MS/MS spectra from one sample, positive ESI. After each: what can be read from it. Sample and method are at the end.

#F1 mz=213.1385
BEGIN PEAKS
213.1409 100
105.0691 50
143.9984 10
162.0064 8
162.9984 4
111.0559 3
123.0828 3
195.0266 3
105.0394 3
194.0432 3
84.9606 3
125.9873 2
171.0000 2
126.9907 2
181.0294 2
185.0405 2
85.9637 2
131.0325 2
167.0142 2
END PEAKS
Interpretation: Ranked ion formulas (unconfirmed): C14H17N2+ (score 0.26, explains 19%). Elutes at 133 s.

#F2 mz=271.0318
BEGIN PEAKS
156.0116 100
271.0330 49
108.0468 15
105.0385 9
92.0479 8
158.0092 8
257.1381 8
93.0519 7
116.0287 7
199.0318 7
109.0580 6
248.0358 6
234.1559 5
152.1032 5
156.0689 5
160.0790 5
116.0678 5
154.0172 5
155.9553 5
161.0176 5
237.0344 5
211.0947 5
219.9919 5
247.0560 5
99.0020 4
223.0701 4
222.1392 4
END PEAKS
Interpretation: [M+H]+ of C9H10N4O2S2, probably sulfamethizole, Cc1nnc(NS(=O)(=O)c2ccc(N)cc2)s1. Class: Benzene and substituted derivatives. (p = 0.77). Elutes at 133 s.
Possible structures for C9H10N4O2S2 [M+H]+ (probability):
- sulfamethizole, Cc1nnc(NS(=O)(=O)c2ccc(N)cc2)s1 (0.77)
- not listed (0.23)
Peak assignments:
- 99.0020 C3H3N2S+
- 116.0287 C3H6N3S+
- 156.0116 C6H6NO2S+ (piece *S(=O)(=O)c1ccc(N)cc1)
- 158.0092 C6H8NS2+
- 161.0176 C8H5N2S+
- 271.0330 precursor

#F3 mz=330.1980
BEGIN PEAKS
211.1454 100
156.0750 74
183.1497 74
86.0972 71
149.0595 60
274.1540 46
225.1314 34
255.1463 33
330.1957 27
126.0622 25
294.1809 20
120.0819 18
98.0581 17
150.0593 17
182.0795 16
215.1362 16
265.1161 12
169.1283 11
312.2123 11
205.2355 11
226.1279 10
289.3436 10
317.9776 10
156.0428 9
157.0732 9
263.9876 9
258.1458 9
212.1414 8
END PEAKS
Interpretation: Low-mass fragments fit 120.0819 C8H10N+, 86.0972 C5H12N+. Possible markers: 120.0819 (phenylalanine immonium), 86.0972 (leucine or isoleucine immonium). Elutes at 121 s.

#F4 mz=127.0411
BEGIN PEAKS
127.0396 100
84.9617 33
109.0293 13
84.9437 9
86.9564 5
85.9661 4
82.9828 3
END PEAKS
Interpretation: Neutral losses: H2O to 109.0293. Low-mass fragments fit 109.0293 C6H5O2+. Elutes at 109 s.

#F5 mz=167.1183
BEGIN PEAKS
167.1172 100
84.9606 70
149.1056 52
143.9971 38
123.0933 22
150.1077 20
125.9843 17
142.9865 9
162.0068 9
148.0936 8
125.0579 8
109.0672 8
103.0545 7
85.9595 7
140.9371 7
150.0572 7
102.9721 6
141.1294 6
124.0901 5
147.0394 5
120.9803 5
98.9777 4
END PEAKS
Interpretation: Best ion formula, uncertain: C9H15N2O+. This ion alone may not settle the call. Elutes at 114 s.

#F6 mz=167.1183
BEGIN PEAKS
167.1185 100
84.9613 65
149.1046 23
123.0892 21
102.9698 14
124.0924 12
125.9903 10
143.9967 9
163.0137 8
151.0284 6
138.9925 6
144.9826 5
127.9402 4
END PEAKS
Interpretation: Best ion formula, uncertain: C9H15N2O+. This ion alone may not settle the call. Elutes at 115 s.

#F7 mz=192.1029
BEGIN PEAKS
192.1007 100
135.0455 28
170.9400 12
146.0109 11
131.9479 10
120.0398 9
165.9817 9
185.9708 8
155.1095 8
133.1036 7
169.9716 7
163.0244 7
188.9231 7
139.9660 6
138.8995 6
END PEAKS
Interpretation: Best ion formula, uncertain: C11H14NO2+. A better scan would help confirm this. Elutes at 127 s.

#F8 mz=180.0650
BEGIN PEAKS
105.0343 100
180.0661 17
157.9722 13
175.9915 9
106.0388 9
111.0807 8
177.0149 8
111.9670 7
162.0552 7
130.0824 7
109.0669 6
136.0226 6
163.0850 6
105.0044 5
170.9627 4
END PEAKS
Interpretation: Ion formula C9H10NO3+; adduct and structure open. Class: Benzene and substituted derivatives. A better scan would help confirm this. (p = 0.95). Elutes at 93 s.
Peak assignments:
- 105.0343 C7H5O+ (loss of C2H5NO2)
- 162.0552 C9H8NO2+ (loss of H2O)
- 180.0661 precursor

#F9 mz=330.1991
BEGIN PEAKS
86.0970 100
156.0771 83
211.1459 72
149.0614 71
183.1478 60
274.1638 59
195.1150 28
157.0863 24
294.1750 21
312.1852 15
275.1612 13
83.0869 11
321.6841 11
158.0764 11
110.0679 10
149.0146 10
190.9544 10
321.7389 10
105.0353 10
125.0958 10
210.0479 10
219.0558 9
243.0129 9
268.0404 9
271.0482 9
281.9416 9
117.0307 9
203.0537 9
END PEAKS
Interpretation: Low-mass fragments fit 86.0970 C5H12N+. Possible markers: 86.0970 (leucine or isoleucine immonium). Elutes at 119 s.

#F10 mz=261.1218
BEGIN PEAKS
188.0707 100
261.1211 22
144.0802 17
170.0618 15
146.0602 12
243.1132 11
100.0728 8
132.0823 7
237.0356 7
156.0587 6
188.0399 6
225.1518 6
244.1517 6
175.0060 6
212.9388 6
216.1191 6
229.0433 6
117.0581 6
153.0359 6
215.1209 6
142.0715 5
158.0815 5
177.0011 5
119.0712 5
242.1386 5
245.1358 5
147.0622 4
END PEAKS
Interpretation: Ion C14H17N2O3+, likely [M+H]+ of C14H16N2O3; structure open. A better scan would help confirm this. (p = 0.89). Elutes at 80 s.
Possible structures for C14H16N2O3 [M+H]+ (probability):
- 3-(1H-indol-3-yl)-2-(2-oxopropylamino)propanoic acid, CC(=O)CNC(Cc1c[nH]c2ccccc12)C(=O)O (0.34)
- not listed (0.66)
Peak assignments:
- 119.0712 C5H11O3+
- 144.0802 C10H10N+
- 146.0602 C9H8NO+
- 158.0815 C7H12NO3+
- 188.0707 C11H10NO2+ (loss of C3H7NO)
- 243.1132 C14H15N2O2+ (loss of H2O)
- 261.1211 precursor

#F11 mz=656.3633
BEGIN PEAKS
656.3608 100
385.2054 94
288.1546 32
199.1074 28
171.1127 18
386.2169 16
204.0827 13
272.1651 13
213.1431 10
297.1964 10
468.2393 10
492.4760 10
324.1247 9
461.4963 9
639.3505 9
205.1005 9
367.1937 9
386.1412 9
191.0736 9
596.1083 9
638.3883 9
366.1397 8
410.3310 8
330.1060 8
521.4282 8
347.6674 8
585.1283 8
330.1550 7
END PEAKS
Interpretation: Ion C29H50N7O10+, likely [M+H]+ of C29H49N7O10; structure open. Class: Polypeptides. A better scan would help confirm this. (p = 0.86). Elutes at 127 s.
Possible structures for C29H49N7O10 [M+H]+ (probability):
- CC(N)C(=O)NC(C(=O)NC(C(=O)N1CCCC1C(=O)N1CCCC1C(=O)NC(C(=O)NC(C)C(=O)O)C(C)O)C(C)O)C(C)C (in silico) (0.12)
- not listed (0.88)
Peak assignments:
- 171.1127 C8H15N2O2+
- 199.1074 C9H15N2O3+
- 205.1005 C16H13+
- 272.1651 C17H22NO2+
- 297.1964 C19H25N2O+
- 386.1412 C13H20N7O7+
- 656.3608 precursor

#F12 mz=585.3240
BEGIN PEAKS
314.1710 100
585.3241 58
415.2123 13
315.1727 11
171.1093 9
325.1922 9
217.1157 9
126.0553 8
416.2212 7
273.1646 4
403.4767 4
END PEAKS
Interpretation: Ion C26H45N6O9+, likely [M+H]+ of C26H44N6O9; structure open. Class: Polypeptides. A better scan would help confirm this. (p = 0.91). Elutes at 117 s.
Possible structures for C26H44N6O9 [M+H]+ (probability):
- CC(N)C(=O)NC(C(=O)NC(C(=O)N1CCCC1C(=O)N1CCCC1C(=O)NC(C(=O)O)C(C)O)C(C)O)C(C)C (in silico) (0.14)
- not listed (0.86)
Peak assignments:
- 126.0553 C6H8NO2+
- 273.1646 C21H21+
- 314.1710 C14H24N3O5+
- 585.3241 precursor

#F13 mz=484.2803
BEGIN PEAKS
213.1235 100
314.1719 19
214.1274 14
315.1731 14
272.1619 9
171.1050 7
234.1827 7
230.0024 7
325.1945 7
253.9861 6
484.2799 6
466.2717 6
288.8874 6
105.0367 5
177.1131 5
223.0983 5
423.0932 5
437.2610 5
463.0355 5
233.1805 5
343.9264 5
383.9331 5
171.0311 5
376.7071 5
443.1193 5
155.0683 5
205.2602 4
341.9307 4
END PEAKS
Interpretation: Best ion formula, uncertain: C22H38N5O7+. A better scan would help confirm this. (p = 0.58). Elutes at 115 s.
Peak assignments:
- 213.1235 C10H17N2O3+
- 314.1719 C14H24N3O5+
- 484.2799 precursor

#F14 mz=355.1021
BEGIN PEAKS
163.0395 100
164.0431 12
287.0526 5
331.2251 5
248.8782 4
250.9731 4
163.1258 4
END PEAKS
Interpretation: Ion C16H19O9+, likely [M+H]+ of C16H18O9; structure open. (p = 0.79). Elutes at 118 s.
Peak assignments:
- 163.0395 C9H7O3+

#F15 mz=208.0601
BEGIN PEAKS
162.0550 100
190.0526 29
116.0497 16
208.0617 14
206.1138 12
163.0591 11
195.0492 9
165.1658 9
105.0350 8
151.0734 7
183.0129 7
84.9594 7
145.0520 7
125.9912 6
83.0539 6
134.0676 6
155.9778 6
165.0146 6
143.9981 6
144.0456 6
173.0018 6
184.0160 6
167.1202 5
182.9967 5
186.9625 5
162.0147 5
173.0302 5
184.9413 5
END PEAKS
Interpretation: Ion C10H10NO4+, likely [M+H]+ of C10H9NO4; structure open. (p = 0.80). Elutes at 97 s.
Possible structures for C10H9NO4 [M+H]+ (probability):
- JS-1, O=C(O)C1Cc2cc(O)c(O)cc2C=N1 (0.14)
- 6,8-dihydroxy-3,4-dihydroisoquinoline-3-carboxylic acid, O=C(O)C1Cc2cc(O)cc(O)c2C=N1 (0.04)
- not listed (0.82)
Peak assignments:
- 116.0497 C8H6N+ (loss of C2H4O4)
- 144.0456 C9H6NO+ (loss of CH2O2 + H2O)
- 162.0550 C9H8NO2+ (loss of CH2O2)
- 208.0617 precursor

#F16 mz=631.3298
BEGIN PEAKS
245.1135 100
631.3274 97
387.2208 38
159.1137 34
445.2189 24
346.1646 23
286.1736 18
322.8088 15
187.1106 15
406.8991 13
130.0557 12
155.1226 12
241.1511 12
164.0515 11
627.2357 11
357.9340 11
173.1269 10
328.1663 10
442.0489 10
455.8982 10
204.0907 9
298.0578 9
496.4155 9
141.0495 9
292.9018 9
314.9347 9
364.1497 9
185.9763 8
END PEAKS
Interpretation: Ion C27H47N6O11+, likely [M+H]+ of C27H46N6O11; structure open. A better scan would help confirm this. (p = 0.73). Elutes at 119 s.
Peak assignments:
- 141.0495 C2H9N2O5+
- 159.1137 C7H15N2O2+
- 241.1511 C7H21N4O5+
- 286.1736 C8H24N5O6+
- 328.1663 C18H22N3O3+
- 364.1497 C17H22N3O6+
- 631.3274 precursor

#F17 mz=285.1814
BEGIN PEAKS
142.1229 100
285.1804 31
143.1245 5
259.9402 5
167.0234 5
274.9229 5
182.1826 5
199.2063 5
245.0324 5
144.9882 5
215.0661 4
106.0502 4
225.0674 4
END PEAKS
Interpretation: Best ion formula, uncertain: C14H25N2O4+. (p = 0.53). Elutes at 94 s.
Peak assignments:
- 106.0502 C3H8NO3+
- 142.1229 C8H16NO+
- 285.1804 precursor

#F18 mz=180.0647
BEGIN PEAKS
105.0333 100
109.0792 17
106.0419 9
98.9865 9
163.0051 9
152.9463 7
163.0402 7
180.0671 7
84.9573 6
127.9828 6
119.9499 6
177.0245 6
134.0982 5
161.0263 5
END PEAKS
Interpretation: Ion formula C9H10NO3+; adduct and structure open. A better scan would help confirm this. (p = 0.98). Elutes at 91 s.
Peak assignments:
- 105.0333 C7H5O+ (loss of C2H5NO2)
- 163.0402 C9H7O3+ (loss of NH3)
- 180.0671 precursor

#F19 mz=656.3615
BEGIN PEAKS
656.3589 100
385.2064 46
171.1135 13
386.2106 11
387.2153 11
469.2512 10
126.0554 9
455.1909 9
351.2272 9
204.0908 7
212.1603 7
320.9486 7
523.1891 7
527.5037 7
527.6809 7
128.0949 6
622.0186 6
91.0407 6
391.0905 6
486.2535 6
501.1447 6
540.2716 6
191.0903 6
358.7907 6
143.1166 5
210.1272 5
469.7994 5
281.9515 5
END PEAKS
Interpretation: Ion C29H50N7O10+, likely [M+H]+ of C29H49N7O10; structure open. Class: Polypeptides. A better scan would help confirm this. (p = 0.84). Elutes at 128 s.
Possible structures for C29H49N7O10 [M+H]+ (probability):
- CC(N)C(=O)NC(C(=O)NC(C(=O)N1CCCC1C(=O)N1CCCC1C(=O)NC(C(=O)NC(C)C(=O)O)C(C)O)C(C)O)C(C)C (in silico) (0.12)
- not listed (0.88)
Peak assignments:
- 126.0554 C6H8NO2+
- 171.1135 C8H15N2O2+
- 210.1272 C15H16N+
- 212.1603 C8H18N7+
- 656.3589 precursor

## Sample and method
Species: Homo sapiens
MS platform: impact
Study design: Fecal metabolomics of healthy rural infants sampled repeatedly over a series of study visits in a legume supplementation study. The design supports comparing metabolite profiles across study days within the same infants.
This injection: clinical group: healthy; time: day 0; extract: ethanol-water (9:1); material: feces; method: C18 reverse phase, ESI positive, Maxis Impact HD
Title: Malawi Legume Study
